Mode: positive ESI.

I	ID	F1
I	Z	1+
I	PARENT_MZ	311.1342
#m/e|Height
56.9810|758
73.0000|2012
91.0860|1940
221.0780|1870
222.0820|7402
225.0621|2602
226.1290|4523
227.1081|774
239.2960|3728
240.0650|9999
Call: Likely siloxane background ion. A better scan would help confirm this. It comes off at 1.2 min.

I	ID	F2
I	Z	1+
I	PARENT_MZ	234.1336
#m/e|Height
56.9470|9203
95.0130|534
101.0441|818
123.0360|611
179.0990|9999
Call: Best ion formula, uncertain: C10H20NO5+. Some main peaks are unassigned, so the spectrum may be mixed. It comes off at 1.2 min.

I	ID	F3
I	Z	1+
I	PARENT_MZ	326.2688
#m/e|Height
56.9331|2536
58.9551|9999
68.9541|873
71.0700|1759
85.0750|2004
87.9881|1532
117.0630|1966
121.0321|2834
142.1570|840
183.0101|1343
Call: Best ion formula, uncertain: C19H36NO3+. Some main peaks are unassigned, so the spectrum may be mixed. It comes off at 1.2 min.

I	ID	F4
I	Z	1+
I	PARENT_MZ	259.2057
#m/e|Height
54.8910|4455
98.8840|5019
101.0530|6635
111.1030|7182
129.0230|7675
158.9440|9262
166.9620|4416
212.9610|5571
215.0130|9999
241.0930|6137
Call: Best ion formula, uncertain: C18H27O+. Some main peaks are unassigned, so the spectrum may be mixed. It comes off at 1.2 min.

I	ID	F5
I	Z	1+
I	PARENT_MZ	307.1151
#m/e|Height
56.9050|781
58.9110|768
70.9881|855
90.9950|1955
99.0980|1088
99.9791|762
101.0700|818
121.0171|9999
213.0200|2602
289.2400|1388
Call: Best ion formula, uncertain: C14H20NaO6+. Another ion of the same compound would help confirm this. Some main peaks are unassigned, so the spectrum may be mixed. It comes off at 1.1 min.

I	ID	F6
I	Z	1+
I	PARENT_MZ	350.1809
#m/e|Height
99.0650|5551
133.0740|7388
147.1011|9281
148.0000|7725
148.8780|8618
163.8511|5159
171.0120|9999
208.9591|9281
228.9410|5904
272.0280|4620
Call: Precursor loses C8H13NO5 to 147.1011. It comes off at 1.2 min.

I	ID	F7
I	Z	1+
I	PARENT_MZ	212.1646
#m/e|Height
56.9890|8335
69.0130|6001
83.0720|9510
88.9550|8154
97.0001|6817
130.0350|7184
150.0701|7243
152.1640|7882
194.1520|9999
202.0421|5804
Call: Best ion formula, uncertain: C12H22NO2+. It comes off at 1.2 min.

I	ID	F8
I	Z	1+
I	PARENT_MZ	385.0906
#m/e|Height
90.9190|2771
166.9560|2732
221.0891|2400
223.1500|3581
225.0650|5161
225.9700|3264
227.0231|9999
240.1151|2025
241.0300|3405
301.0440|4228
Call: Likely siloxane background ion. A better scan would help confirm this. It comes off at 1.2 min.

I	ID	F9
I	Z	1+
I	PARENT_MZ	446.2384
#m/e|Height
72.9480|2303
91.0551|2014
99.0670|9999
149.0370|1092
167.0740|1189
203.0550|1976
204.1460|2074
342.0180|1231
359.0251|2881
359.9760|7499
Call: Best ion formula, uncertain: C21H36NO9+. Some main peaks are unassigned, so the spectrum may be mixed. It comes off at 1.2 min.

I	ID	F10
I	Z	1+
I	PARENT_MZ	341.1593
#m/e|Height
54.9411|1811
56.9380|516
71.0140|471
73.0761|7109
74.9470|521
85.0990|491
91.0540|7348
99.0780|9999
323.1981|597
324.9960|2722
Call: Unknown. It comes off at 1.2 min.

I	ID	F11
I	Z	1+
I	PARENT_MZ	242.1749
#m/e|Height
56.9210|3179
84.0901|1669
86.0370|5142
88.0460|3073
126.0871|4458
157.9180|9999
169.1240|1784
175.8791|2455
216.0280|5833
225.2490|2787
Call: Best ion formula, uncertain: C13H24NO3+. Some main peaks are unassigned, so the spectrum may be mixed. It comes off at 1.2 min.

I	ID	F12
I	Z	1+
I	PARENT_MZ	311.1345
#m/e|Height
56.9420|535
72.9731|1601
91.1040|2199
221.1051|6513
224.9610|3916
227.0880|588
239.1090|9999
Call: Likely siloxane background ion. A better scan would help confirm this. It comes off at 1.2 min.

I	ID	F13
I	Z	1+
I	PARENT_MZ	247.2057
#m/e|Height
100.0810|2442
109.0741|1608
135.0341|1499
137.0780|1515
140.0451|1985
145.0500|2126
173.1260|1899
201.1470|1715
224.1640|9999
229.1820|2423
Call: No confident match or formula. It comes off at 1.2 min.

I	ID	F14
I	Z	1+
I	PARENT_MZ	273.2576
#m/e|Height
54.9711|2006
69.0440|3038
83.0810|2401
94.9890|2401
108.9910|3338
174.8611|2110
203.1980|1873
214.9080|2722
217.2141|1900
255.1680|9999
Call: Not annotated. It comes off at 1.2 min.

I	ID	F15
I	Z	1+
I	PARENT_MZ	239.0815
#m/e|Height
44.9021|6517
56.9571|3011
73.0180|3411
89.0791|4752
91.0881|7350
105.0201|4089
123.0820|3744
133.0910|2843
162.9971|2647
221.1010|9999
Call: No annotation. It comes off at 1.2 min.

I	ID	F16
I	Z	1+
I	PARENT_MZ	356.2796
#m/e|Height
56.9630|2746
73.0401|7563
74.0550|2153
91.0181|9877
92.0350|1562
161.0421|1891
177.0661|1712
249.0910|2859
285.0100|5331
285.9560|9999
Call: Best ion formula, uncertain: C20H38NO4+. Another ion of the same compound would help confirm this. Some main peaks are unassigned, so the spectrum may be mixed. It comes off at 1.2 min.

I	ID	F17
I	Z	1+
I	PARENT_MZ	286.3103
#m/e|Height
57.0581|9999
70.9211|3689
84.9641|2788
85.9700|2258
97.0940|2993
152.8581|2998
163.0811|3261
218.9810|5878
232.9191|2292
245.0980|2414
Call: Best ion formula, uncertain: C18H40NO+. Some main peaks are unassigned, so the spectrum may be mixed. It comes off at 1.2 min.

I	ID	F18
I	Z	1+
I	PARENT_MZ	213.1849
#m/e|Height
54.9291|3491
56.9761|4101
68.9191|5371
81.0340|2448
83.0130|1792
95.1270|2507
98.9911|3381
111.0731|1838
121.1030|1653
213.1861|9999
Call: No confident match or formula. It comes off at 1.2 min.

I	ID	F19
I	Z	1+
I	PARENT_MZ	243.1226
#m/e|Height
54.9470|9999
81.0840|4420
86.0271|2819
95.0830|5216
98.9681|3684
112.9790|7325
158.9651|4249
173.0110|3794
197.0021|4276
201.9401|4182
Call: Best ion formula, uncertain: C12H19O5+. Another ion of the same compound would help confirm this. Some main peaks are unassigned, so the spectrum may be mixed. It comes off at 1.2 min.

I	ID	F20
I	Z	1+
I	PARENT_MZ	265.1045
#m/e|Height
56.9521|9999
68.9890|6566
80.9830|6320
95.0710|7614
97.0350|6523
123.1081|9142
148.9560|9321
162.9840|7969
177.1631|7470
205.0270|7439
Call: Best ion formula, uncertain: C12H18NaO5+. Another ion of the same compound would help confirm this. Some main peaks are unassigned, so the spectrum may be mixed. It comes off at 1.1 min.

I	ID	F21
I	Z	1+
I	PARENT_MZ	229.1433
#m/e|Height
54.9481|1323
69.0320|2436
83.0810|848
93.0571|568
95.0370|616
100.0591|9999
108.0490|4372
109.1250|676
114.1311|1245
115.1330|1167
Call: Best ion formula, uncertain: C12H21O4+. Another ion of the same compound would help confirm this. Some main peaks are unassigned, so the spectrum may be mixed. It comes off at 1.2 min.

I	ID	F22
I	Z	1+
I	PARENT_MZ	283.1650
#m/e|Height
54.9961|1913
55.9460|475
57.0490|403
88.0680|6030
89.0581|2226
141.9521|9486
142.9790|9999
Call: Best ion formula, uncertain: C14H23N2O4+. A better scan would help confirm this. Some main peaks are unassigned, so the spectrum may be mixed. It comes off at 1.2 min.

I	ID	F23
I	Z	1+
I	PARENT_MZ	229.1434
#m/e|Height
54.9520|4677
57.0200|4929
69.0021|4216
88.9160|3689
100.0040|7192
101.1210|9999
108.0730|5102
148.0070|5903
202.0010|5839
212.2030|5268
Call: Best ion formula, uncertain: C12H21O4+. Another ion of the same compound would help confirm this. Some main peaks are unassigned, so the spectrum may be mixed. It comes off at 1.2 min.

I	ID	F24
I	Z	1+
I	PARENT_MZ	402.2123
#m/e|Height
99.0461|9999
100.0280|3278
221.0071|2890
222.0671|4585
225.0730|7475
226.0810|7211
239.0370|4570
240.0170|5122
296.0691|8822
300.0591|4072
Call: Likely siloxane background ion. A better scan would help confirm this. It comes off at 1.2 min.

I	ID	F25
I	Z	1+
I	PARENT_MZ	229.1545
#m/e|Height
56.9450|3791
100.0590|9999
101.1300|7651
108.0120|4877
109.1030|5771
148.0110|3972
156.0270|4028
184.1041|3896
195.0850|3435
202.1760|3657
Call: Best ion formula, uncertain: C11H21N2O3+. A better scan would help confirm this. Some main peaks are unassigned, so the spectrum may be mixed. It comes off at 1.2 min.

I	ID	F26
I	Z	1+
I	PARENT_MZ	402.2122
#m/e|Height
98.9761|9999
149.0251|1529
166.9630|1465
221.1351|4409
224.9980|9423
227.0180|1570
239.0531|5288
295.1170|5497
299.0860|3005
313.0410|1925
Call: Likely siloxane background ion. A better scan would help confirm this. It comes off at 1.2 min.

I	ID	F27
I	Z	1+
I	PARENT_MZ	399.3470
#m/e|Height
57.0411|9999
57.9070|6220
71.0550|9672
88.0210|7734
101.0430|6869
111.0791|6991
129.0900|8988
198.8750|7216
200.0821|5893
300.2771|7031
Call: Best ion formula, uncertain: C24H47O4+. Some main peaks are unassigned, so the spectrum may be mixed. It comes off at 1.2 min.

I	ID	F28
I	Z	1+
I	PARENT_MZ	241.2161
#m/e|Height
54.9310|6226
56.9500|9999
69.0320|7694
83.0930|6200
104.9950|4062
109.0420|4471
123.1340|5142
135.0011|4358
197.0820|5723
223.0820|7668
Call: Best ion formula, uncertain: C15H29O2+. Some main peaks are unassigned, so the spectrum may be mixed. It comes off at 1.2 min.

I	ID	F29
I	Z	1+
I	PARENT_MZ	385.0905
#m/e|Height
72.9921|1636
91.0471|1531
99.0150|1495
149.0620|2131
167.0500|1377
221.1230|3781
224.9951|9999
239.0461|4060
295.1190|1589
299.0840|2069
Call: Likely siloxane background ion. A better scan would help confirm this. It comes off at 1.2 min.

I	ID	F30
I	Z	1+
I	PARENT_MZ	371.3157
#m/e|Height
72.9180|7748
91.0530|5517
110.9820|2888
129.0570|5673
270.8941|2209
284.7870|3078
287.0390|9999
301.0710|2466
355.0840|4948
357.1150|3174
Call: Best ion formula, uncertain: C22H43O4+. A better scan would help confirm this. Some main peaks are unassigned, so the spectrum may be mixed. It comes off at 1.2 min.

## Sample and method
Source: Homo sapiens
Acquired on: Orbitrap Eclipse
Preparation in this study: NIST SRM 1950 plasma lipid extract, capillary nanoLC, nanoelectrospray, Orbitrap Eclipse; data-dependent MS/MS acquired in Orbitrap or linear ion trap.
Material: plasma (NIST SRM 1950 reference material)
Method: MS/MS in quadrupole linear ion trap
Project: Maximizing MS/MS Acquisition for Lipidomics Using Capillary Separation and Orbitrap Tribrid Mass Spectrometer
Keywords: lipidomics, nanoLC, tribrid instrument
